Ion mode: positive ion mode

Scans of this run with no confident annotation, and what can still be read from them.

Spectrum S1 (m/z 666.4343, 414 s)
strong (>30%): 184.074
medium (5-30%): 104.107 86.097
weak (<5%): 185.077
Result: A weak lead: PC 25:1;O2, C33H64NO10P, [M+H]+. Confidence 0.69.
Peaks: 86.097 C5H12N+; 104.107 C5H14NO+; 184.074 C5H15NO4P+

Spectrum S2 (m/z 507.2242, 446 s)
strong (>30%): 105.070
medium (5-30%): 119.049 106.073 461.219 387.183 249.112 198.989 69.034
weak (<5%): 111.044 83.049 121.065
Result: Precursor loses CH2O2 to 461.219. Fragments with one fitting formula: 105.070 C8H9+, 69.034 C4H5O+.

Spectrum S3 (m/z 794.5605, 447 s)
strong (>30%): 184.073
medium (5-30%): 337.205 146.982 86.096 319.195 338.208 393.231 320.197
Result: Ion formula probably C45H79NO8P+.

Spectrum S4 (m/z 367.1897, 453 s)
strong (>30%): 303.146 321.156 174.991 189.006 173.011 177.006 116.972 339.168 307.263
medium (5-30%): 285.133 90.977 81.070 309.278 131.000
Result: Fragments with one fitting formula: 81.070 C6H9+.

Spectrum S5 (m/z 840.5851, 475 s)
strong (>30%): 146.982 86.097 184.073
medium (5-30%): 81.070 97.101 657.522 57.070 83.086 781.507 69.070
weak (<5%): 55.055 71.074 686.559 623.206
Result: Fragments with one fitting formula: 97.101 C7H13+, 86.097 C5H12N+, 83.086 C6H11+, 81.070 C6H9+, 69.070 C5H9+, 57.070 C4H9+.

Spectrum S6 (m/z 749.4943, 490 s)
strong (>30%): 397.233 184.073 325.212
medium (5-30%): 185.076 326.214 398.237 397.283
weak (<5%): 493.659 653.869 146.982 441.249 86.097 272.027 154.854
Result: Tentative formulas, best first: C41H69N2O10+, score 0.15.

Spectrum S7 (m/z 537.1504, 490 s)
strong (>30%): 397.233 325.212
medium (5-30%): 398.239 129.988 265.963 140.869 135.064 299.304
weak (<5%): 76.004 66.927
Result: Reads as siloxane background ion. A better scan would help confirm this. Confidence 0.86.

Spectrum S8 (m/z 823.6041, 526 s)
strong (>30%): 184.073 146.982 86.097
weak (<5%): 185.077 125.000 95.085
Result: Ion formula probably C47H85NO8P+.

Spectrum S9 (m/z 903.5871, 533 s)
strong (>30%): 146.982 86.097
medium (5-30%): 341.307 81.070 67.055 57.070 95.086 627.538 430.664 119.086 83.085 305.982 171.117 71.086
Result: Fragments with one fitting formula: 171.117 C13H15+, 119.086 C9H11+, 95.086 C7H11+, 86.097 C5H12N+, 83.085 C6H11+, 81.070 C6H9+, 71.086 C5H11+, 67.055 C5H7+, 57.070 C4H9+.

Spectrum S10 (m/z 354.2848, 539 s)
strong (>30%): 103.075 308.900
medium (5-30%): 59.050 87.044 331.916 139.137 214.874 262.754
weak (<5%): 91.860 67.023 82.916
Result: Likely formula C17H36O6 ([M+NH4]+, ion C17H40NO6+). Class: Organooxygen compounds. Confidence 0.71.
Ranked candidates for C17H36O6 [M+NH4]+: CCCCOCCOCCOCOCCOCCOCCCC 0.21; CCCCCCOCCOCCOCCOCCOCCOC 0.07; not listed 0.72
Peaks: 59.050 C3H7O+; 87.044 C4H7O2+; 103.075 C5H11O2+
